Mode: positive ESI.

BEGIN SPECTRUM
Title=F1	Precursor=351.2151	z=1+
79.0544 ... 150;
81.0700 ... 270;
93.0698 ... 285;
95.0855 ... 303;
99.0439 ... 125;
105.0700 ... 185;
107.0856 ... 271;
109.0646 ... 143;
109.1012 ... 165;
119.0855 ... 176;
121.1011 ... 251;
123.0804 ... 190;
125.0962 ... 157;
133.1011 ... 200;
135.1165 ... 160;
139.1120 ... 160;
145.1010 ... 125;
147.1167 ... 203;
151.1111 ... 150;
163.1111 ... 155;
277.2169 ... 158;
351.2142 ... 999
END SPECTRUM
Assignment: Tentative composition C18H32NaO5+. RT = 5.0 min.
Peaks: m/z 79.0544 C6H7+ | m/z 81.0700 C6H9+ | m/z 93.0698 C7H9+ | m/z 95.0855 C7H11+ | m/z 99.0439 C5H7O2+ | m/z 105.0700 C8H9+ | m/z 107.0856 C8H11+ | m/z 109.0646 C7H9O+ | m/z 109.1012 C8H13+ | m/z 119.0855 C9H11+ | m/z 121.1011 C9H13+ | m/z 123.0804 C8H11O+ | m/z 125.0962 C8H13O+ | m/z 133.1011 C10H13+ | m/z 135.1165 C10H15+ | m/z 139.1120 C9H15O+ | m/z 145.1010 C11H13+ | m/z 147.1167 C11H15+ | m/z 151.1111 C10H15O+ | m/z 163.1111 C11H15O+ | m/z 277.2169 C18H29O2+ | m/z 351.2142 precursor

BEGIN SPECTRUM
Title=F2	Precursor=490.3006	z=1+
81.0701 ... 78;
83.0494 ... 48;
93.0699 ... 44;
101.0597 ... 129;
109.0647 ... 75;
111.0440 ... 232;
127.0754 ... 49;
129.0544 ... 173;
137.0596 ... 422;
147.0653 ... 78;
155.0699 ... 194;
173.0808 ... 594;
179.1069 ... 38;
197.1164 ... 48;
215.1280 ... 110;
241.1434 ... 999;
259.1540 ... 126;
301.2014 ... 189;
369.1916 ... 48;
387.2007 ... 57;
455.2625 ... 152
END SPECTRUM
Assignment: Tentative composition C24H44NO9+. RT = 5.0 min.
Peaks: m/z 81.0701 C6H9+ | m/z 83.0494 C5H7O+ | m/z 93.0699 C7H9+ | m/z 101.0597 C5H9O2+ | m/z 109.0647 C7H9O+ | m/z 111.0440 C6H7O2+ | m/z 127.0754 C7H11O2+ | m/z 129.0544 C6H9O3+ | m/z 137.0596 C8H9O2+ | m/z 147.0653 C6H11O4+ | m/z 155.0699 C8H11O3+ | m/z 173.0808 C8H13O4+ | m/z 197.1164 C11H17O3+ | m/z 215.1280 C11H19O4+ | m/z 241.1434 C13H21O4+ | m/z 259.1540 C13H23O5+ | m/z 301.2014 C16H29O5+ | m/z 387.2007 C19H31O8+ | m/z 455.2625 C24H39O8+

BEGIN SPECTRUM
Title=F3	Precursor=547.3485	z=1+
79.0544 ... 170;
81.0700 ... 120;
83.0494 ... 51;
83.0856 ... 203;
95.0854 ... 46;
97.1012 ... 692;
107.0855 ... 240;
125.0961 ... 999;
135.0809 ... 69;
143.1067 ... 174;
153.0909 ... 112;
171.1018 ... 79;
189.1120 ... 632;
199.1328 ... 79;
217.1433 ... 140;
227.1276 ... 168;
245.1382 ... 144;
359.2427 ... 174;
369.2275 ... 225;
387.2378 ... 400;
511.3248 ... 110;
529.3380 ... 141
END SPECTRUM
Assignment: Likely formula C28H50O10 ([M+H]+, ion C28H51O10+). RT = 5.0 min.
Peaks: m/z 79.0544 C6H7+ | m/z 81.0700 C6H9+ | m/z 83.0494 C5H7O+ | m/z 83.0856 C6H11+ | m/z 95.0854 C7H11+ | m/z 97.1012 C7H13+ | m/z 107.0855 C8H11+ | m/z 125.0961 C8H13O+ | m/z 135.0809 C9H11O+ | m/z 143.1067 C8H15O2+ | m/z 153.0909 C9H13O2+ | m/z 171.1018 C9H15O3+ | m/z 189.1120 C9H17O4+ | m/z 199.1328 C11H19O3+ | m/z 217.1433 C11H21O4+ | m/z 227.1276 C12H19O4+ | m/z 245.1382 C12H21O5+ | m/z 359.2427 C19H35O6+ | m/z 369.2275 C20H33O6+ | m/z 387.2378 C20H35O7+ | m/z 511.3248 C28H47O8+ | m/z 529.3380 C28H49O9+

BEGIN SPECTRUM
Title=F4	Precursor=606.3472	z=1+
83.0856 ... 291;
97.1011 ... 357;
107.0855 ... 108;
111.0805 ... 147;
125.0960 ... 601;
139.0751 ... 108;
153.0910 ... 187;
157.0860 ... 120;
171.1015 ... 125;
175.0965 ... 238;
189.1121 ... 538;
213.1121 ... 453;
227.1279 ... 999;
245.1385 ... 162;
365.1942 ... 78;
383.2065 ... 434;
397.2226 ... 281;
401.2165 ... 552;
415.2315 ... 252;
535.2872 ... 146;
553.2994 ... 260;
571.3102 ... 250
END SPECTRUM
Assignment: Tentative composition C29H52NO12+. RT = 5.1 min.
Peaks: m/z 83.0856 C6H11+ | m/z 97.1011 C7H13+ | m/z 107.0855 C8H11+ | m/z 111.0805 C7H11O+ | m/z 125.0960 C8H13O+ | m/z 139.0751 C8H11O2+ | m/z 153.0910 C9H13O2+ | m/z 157.0860 C8H13O3+ | m/z 171.1015 C9H15O3+ | m/z 175.0965 C8H15O4+ | m/z 189.1121 C9H17O4+ | m/z 213.1121 C11H17O4+ | m/z 227.1279 C12H19O4+ | m/z 245.1385 C12H21O5+ | m/z 383.2065 C20H31O7+ | m/z 397.2226 C21H33O7+ | m/z 401.2165 C20H33O8+ | m/z 415.2315 C21H35O8+ | m/z 553.2994 C29H45O10+ | m/z 571.3102 C29H47O11+

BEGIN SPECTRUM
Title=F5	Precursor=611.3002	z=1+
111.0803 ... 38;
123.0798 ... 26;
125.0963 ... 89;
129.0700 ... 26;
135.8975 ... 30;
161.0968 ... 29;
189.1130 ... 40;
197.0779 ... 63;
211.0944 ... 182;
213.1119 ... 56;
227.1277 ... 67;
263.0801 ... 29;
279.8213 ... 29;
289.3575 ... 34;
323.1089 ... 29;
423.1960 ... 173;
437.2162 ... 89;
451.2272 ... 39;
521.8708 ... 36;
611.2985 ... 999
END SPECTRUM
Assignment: Fragments with one fitting formula: 129.0700 C10H9+, 125.0963 C8H13O+, 111.0803 C7H11O+. RT = 5.1 min

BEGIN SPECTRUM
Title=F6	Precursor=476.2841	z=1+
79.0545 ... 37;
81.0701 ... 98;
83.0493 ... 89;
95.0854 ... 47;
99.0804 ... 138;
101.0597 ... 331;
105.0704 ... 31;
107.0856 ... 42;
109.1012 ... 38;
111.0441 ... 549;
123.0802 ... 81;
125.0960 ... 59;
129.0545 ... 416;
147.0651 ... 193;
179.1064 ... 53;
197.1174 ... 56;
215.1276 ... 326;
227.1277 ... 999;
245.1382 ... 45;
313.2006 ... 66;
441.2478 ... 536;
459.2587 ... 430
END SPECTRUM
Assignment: Precursor loses NH3 to 459.2587, H2O + NH3 to 441.2478. Fragments with one fitting formula: 147.0651 C6H11O4+, 129.0545 C6H9O3+, 125.0960 C8H13O+, 123.0802 C8H11O+, 111.0441 C6H7O2+, 101.0597 C5H9O2+, 99.0804 C6H11O+, 83.0493 C5H7O+, 81.0701 C6H9+. Formula candidates: C23H42NO9+ (score 0.49, explains 100%). RT = 5.1 min

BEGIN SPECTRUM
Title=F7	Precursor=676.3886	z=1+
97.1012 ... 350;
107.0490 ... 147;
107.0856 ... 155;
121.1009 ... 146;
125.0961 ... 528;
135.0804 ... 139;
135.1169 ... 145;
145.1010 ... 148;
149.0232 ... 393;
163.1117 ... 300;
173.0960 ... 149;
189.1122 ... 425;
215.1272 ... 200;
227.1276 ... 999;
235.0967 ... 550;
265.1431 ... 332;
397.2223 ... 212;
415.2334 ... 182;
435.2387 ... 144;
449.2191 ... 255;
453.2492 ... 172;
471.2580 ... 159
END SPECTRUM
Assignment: Fragments with one fitting formula: 163.1117 C11H15O+, 145.1010 C11H13+, 135.1169 C10H15+, 135.0804 C9H11O+, 125.0961 C8H13O+, 121.1009 C9H13+, 107.0856 C8H11+, 107.0490 C7H7O+, 97.1012 C7H13+. Formula candidates: C33H58NO13+ (score 0.25, explains 95%). RT = 5.1 min

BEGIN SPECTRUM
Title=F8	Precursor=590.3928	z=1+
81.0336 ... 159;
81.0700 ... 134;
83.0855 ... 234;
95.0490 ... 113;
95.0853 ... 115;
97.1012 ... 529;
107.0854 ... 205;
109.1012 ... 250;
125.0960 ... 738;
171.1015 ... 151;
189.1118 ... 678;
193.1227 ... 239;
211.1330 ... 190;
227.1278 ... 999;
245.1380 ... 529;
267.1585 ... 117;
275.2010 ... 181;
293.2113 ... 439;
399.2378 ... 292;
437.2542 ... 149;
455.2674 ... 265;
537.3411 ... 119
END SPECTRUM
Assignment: Fragments with one fitting formula: 171.1015 C9H15O3+, 125.0960 C8H13O+, 109.1012 C8H13+, 107.0854 C8H11+, 97.1012 C7H13+, 95.0853 C7H11+, 95.0490 C6H7O+, 83.0855 C6H11+, 81.0700 C6H9+, 81.0336 C5H5O+. RT = 5.1 min

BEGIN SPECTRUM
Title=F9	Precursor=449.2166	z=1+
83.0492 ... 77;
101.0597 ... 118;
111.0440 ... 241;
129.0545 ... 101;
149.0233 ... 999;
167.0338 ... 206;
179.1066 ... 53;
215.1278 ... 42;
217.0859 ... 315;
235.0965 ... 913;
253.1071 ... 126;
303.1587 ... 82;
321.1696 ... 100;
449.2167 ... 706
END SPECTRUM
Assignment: Tentative composition C24H33O8+. RT = 5.1 min.
Peaks: m/z 83.0492 C5H7O+ | m/z 101.0597 C5H9O2+ | m/z 111.0440 C6H7O2+ | m/z 129.0545 C6H9O3+ | m/z 149.0233 C8H5O3+ | m/z 167.0338 C8H7O4+ | m/z 179.1066 C11H15O2+ | m/z 215.1278 C11H19O4+ | m/z 217.0859 C13H13O3+ | m/z 235.0965 C13H15O4+ | m/z 253.1071 C13H17O5+ | m/z 303.1587 C18H23O4+ | m/z 321.1696 C18H25O5+ | m/z 449.2167 precursor

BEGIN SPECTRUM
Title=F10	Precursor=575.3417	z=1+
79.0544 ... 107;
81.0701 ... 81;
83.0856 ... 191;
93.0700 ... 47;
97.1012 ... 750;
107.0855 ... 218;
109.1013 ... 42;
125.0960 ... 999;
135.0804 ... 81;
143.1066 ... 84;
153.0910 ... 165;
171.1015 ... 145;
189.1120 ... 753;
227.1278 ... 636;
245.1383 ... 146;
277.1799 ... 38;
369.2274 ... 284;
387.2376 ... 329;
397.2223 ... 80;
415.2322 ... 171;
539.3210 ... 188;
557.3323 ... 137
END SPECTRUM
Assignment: Tentative composition C29H51O11+. RT = 5.1 min.
Peaks: m/z 79.0544 C6H7+ | m/z 81.0701 C6H9+ | m/z 83.0856 C6H11+ | m/z 93.0700 C7H9+ | m/z 97.1012 C7H13+ | m/z 107.0855 C8H11+ | m/z 109.1013 C8H13+ | m/z 125.0960 C8H13O+ | m/z 135.0804 C9H11O+ | m/z 143.1066 C8H15O2+ | m/z 153.0910 C9H13O2+ | m/z 171.1015 C9H15O3+ | m/z 189.1120 C9H17O4+ | m/z 227.1278 C12H19O4+ | m/z 245.1383 C12H21O5+ | m/z 369.2274 C20H33O6+ | m/z 387.2376 C20H35O7+ | m/z 397.2223 C21H33O7+ | m/z 415.2322 C21H35O8+ | m/z 539.3210 C29H47O9+ | m/z 557.3323 C29H49O10+

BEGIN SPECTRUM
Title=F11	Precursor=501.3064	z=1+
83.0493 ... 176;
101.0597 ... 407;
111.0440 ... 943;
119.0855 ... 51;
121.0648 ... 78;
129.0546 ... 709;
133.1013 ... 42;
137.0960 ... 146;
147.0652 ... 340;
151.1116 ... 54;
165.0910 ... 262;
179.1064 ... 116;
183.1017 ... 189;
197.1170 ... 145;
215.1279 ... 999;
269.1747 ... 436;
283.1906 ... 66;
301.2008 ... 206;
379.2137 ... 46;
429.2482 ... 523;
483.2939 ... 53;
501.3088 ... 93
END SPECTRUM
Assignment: Likely formula C26H44O9 ([M+H]+, ion C26H45O9+). RT = 5.1 min.
Peaks: m/z 83.0493 C5H7O+ | m/z 101.0597 C5H9O2+ | m/z 111.0440 C6H7O2+ | m/z 119.0855 C9H11+ | m/z 121.0648 C8H9O+ | m/z 129.0546 C6H9O3+ | m/z 133.1013 C10H13+ | m/z 137.0960 C9H13O+ | m/z 147.0652 C6H11O4+ | m/z 151.1116 C10H15O+ | m/z 165.0910 C10H13O2+ | m/z 179.1064 C11H15O2+ | m/z 183.1017 C10H15O3+ | m/z 197.1170 C11H17O3+ | m/z 215.1279 C11H19O4+ | m/z 269.1747 C15H25O4+ | m/z 283.1906 C16H27O4+ | m/z 301.2008 C16H29O5+ | m/z 429.2482 C22H37O8+ | m/z 483.2939 C26H43O8+ | m/z 501.3088 precursor

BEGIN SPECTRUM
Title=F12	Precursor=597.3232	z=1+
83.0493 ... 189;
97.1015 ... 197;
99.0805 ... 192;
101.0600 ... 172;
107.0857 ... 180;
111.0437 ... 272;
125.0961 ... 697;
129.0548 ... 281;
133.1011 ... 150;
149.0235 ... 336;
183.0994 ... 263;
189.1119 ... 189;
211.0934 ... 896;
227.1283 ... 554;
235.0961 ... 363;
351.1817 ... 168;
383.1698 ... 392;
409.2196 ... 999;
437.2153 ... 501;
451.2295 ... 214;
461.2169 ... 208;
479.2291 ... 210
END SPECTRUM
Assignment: Tentative composition C29H50NaO11+. RT = 5.1 min.
Peaks: m/z 83.0493 C5H7O+ | m/z 97.1015 C7H13+ | m/z 99.0805 C6H11O+ | m/z 101.0600 C5H9O2+ | m/z 107.0857 C8H11+ | m/z 111.0437 C6H7O2+ | m/z 125.0961 C8H13O+ | m/z 129.0548 C6H9O3+ | m/z 133.1011 C10H13+ | m/z 149.0235 C8H5O3+ | m/z 183.0994 C8H16NaO3+ | m/z 189.1119 C9H17O4+ | m/z 211.0934 C9H16NaO4+ | m/z 227.1283 C12H19O4+ | m/z 235.0961 C13H15O4+ | m/z 383.1698 C19H27O8+ | m/z 409.2196 C20H34NaO7+ | m/z 437.2153 C21H34NaO8+ | m/z 451.2295 C22H36NaO8+

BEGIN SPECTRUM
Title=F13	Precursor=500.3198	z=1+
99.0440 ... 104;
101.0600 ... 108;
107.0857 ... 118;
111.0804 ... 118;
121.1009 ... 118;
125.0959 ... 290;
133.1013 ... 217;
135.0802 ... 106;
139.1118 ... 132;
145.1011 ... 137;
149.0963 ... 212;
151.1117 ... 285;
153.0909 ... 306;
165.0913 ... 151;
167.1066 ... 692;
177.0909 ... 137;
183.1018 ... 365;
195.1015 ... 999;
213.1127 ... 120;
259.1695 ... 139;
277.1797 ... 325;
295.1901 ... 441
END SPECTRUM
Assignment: Tentative composition C26H46NO8+. A better scan would help confirm this. RT = 5.1 min.
Peaks: m/z 99.0440 C5H7O2+ | m/z 101.0600 C5H9O2+ | m/z 107.0857 C8H11+ | m/z 111.0804 C7H11O+ | m/z 121.1009 C9H13+ | m/z 125.0959 C8H13O+ | m/z 133.1013 C10H13+ | m/z 135.0802 C9H11O+ | m/z 139.1118 C9H15O+ | m/z 145.1011 C11H13+ | m/z 149.0963 C10H13O+ | m/z 151.1117 C10H15O+ | m/z 153.0909 C9H13O2+ | m/z 165.0913 C10H13O2+ | m/z 167.1066 C10H15O2+ | m/z 177.0909 C11H13O2+ | m/z 183.1018 C10H15O3+ | m/z 195.1015 C11H15O3+ | m/z 213.1127 C11H17O4+ | m/z 259.1695 C17H23O2+ | m/z 277.1797 C17H25O3+ | m/z 295.1901 C17H27O4+

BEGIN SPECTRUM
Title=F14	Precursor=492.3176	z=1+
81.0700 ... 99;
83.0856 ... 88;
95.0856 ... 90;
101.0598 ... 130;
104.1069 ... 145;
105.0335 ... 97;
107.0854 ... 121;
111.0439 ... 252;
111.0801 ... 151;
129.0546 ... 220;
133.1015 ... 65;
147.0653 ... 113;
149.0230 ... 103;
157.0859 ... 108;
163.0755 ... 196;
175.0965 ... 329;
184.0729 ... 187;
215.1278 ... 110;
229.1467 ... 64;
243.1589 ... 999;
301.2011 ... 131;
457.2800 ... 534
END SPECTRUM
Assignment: Precursor loses H2O + NH3 to 457.2800. Fragments with one fitting formula: 157.0859 C8H13O3+, 149.0230 C8H5O3+, 147.0653 C6H11O4+, 133.1015 C10H13+, 129.0546 C6H9O3+, 111.0801 C7H11O+, 111.0439 C6H7O2+, 107.0854 C8H11+, 104.1069 C5H14NO+, 101.0598 C5H9O2+, 95.0856 C7H11+, 83.0856 C6H11+, 81.0700 C6H9+. Formula candidates: C24H46NO9+ (score 0.47, explains 100%). RT = 5.2 min

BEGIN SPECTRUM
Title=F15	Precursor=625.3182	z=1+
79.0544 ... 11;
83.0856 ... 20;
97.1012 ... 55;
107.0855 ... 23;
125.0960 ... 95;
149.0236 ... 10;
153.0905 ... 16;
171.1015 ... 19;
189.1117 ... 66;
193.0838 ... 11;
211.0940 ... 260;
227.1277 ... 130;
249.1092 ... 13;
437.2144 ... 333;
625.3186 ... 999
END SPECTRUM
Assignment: Tentative composition C30H50NaO12+. RT = 5.2 min.
Peaks: m/z 83.0856 C6H11+ | m/z 97.1012 C7H13+ | m/z 107.0855 C8H11+ | m/z 125.0960 C8H13O+ | m/z 153.0905 C9H13O2+ | m/z 171.1015 C9H15O3+ | m/z 189.1117 C9H17O4+ | m/z 211.0940 C9H16NaO4+ | m/z 227.1277 C12H19O4+ | m/z 437.2144 C21H34NaO8+ | m/z 625.3186 precursor

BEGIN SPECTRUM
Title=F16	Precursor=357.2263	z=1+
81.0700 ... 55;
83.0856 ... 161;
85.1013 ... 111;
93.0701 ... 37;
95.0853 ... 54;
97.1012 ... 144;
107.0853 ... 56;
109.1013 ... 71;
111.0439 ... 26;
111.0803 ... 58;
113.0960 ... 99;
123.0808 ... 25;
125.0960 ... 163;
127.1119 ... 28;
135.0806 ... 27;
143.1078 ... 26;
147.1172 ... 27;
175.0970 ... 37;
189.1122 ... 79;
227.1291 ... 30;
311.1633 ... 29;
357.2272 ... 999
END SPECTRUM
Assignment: Fragments with one fitting formula: 147.1172 C11H15+, 135.0806 C9H11O+, 127.1119 C8H15O+, 125.0960 C8H13O+, 123.0808 C8H11O+, 113.0960 C7H13O+, 111.0803 C7H11O+, 111.0439 C6H7O2+, 109.1013 C8H13+, 107.0853 C8H11+, 97.1012 C7H13+, 95.0853 C7H11+, 93.0701 C7H9+, 85.1013 C6H13+, 83.0856 C6H11+, 81.0700 C6H9+. RT = 5.2 min

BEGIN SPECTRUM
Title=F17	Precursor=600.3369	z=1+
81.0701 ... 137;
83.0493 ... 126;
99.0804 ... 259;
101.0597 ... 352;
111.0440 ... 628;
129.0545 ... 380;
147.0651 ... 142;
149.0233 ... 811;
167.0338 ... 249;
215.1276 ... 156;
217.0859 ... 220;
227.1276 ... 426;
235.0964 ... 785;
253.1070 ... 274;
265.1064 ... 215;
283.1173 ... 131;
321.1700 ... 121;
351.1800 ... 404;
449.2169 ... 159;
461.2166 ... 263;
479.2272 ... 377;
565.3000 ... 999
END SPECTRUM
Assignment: Likely formula C30H46O11 ([M+NH4]+, ion C30H50NO11+). RT = 5.2 min.
Peaks: m/z 81.0701 C6H9+ | m/z 83.0493 C5H7O+ | m/z 99.0804 C6H11O+ | m/z 101.0597 C5H9O2+ | m/z 111.0440 C6H7O2+ | m/z 129.0545 C6H9O3+ | m/z 147.0651 C6H11O4+ | m/z 149.0233 C8H5O3+ | m/z 167.0338 C8H7O4+ | m/z 215.1276 C11H19O4+ | m/z 217.0859 C13H13O3+ | m/z 227.1276 C12H19O4+ | m/z 235.0964 C13H15O4+ | m/z 253.1070 C13H17O5+ | m/z 265.1064 C14H17O5+ | m/z 283.1173 C14H19O6+ | m/z 321.1700 C18H25O5+ | m/z 351.1800 C19H27O6+ | m/z 565.3000 C30H45O10+

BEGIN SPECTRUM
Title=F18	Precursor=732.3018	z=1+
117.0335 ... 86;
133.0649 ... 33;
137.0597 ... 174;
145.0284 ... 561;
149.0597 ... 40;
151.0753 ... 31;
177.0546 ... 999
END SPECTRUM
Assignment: [M+NH4]+ of C40H42O12; best candidate, uncertain: COc1cc(C=CC(=O)OCC(Cc2ccc(O)c(OC)c2)C(COC(=O)C=Cc2ccc(O)c(OC)c2)Cc2ccc(O)c(OC)c2)ccc1O. RT = 5.3 min.
Peaks: m/z 117.0335 C8H5O+ | m/z 137.0597 C8H9O2+ | m/z 145.0284 C9H5O2+ | m/z 177.0546 C10H9O3+
Ranked candidates for C40H42O12 [M+NH4]+: COc1cc(C=CC(=O)OCC(Cc2ccc(O)c(OC)c2)C(COC(=O)C=Cc2ccc(O)c(OC)c2)Cc2ccc(O)c(OC)c2)ccc1O (65%) | COc1ccc(C=CC(=O)OCC(Cc2ccc(O)c(OC)c2)C(COC(=O)C=Cc2ccc(O)c(OC)c2)Cc2ccc(O)c(OC)c2)cc1O (7%) | other (28%)

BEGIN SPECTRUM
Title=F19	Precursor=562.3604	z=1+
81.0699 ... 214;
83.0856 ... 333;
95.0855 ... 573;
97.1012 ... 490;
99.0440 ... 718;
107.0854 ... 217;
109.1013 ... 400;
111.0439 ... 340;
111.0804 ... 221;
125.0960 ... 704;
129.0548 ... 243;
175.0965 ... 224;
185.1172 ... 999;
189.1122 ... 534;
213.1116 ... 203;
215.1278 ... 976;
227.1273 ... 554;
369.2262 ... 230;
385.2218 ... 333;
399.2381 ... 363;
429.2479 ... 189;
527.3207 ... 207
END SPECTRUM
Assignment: Tentative composition C28H52NO10+. A better scan would help confirm this. RT = 5.3 min.
Peaks: m/z 81.0699 C6H9+ | m/z 83.0856 C6H11+ | m/z 95.0855 C7H11+ | m/z 97.1012 C7H13+ | m/z 99.0440 C5H7O2+ | m/z 107.0854 C8H11+ | m/z 109.1013 C8H13+ | m/z 111.0439 C6H7O2+ | m/z 111.0804 C7H11O+ | m/z 125.0960 C8H13O+ | m/z 129.0548 C6H9O3+ | m/z 175.0965 C8H15O4+ | m/z 185.1172 C10H17O3+ | m/z 189.1122 C9H17O4+ | m/z 213.1116 C11H17O4+ | m/z 215.1278 C11H19O4+ | m/z 227.1273 C12H19O4+ | m/z 369.2262 C20H33O6+ | m/z 385.2218 C20H33O7+ | m/z 399.2381 C21H35O7+ | m/z 429.2479 C22H37O8+ | m/z 527.3207 C28H47O9+

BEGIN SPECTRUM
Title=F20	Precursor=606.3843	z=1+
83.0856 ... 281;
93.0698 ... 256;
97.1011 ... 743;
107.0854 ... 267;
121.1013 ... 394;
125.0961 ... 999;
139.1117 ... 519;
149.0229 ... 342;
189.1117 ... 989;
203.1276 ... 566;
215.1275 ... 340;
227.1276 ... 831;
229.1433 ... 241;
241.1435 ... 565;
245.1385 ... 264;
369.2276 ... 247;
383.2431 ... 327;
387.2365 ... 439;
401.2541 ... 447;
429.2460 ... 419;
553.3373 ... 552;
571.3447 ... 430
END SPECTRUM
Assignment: Tentative composition C30H56NO11+. RT = 5.3 min.
Peaks: m/z 83.0856 C6H11+ | m/z 93.0698 C7H9+ | m/z 97.1011 C7H13+ | m/z 107.0854 C8H11+ | m/z 121.1013 C9H13+ | m/z 125.0961 C8H13O+ | m/z 139.1117 C9H15O+ | m/z 149.0229 C8H5O3+ | m/z 189.1117 C9H17O4+ | m/z 203.1276 C10H19O4+ | m/z 215.1275 C11H19O4+ | m/z 227.1276 C12H19O4+ | m/z 229.1433 C12H21O4+ | m/z 241.1435 C13H21O4+ | m/z 245.1385 C12H21O5+ | m/z 369.2276 C20H33O6+ | m/z 383.2431 C21H35O6+ | m/z 387.2365 C20H35O7+ | m/z 401.2541 C21H37O7+ | m/z 553.3373 C30H49O9+

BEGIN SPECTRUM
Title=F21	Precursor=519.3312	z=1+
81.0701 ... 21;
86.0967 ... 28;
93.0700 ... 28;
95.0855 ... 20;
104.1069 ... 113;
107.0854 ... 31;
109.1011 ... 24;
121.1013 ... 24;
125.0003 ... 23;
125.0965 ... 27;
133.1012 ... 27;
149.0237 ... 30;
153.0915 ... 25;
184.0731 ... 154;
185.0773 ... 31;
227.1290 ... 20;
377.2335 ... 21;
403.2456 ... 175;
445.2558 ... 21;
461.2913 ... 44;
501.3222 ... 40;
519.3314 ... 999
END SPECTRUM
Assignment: Fragments with one fitting formula: 153.0915 C9H13O2+, 133.1012 C10H13+, 125.0965 C8H13O+, 121.1013 C9H13+, 109.1011 C8H13+, 107.0854 C8H11+, 104.1069 C5H14NO+, 95.0855 C7H11+, 93.0700 C7H9+, 86.0967 C5H12N+, 81.0701 C6H9+. Possible markers: 104.1069 (choline). RT = 5.3 min

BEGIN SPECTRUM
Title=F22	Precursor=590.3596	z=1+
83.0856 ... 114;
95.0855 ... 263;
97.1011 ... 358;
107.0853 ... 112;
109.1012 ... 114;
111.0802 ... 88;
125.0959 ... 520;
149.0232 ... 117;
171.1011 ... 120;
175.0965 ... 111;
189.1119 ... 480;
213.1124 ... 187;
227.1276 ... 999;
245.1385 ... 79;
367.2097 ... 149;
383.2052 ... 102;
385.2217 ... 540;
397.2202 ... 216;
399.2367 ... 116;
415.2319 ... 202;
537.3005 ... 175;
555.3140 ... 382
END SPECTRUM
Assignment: Fragments with one fitting formula: 171.1011 C9H15O3+, 125.0959 C8H13O+, 111.0802 C7H11O+, 109.1012 C8H13+, 107.0853 C8H11+, 97.1011 C7H13+, 95.0855 C7H11+, 83.0856 C6H11+. RT = 5.3 min

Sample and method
Organism listed for the study: Homo sapiens
Instrument: Q Exactive
Preparation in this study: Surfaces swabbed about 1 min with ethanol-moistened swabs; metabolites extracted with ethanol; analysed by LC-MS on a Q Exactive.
Material: surface swab
Extract: ethanol
Setting: house
Title: Homechem LCMS data
Keywords: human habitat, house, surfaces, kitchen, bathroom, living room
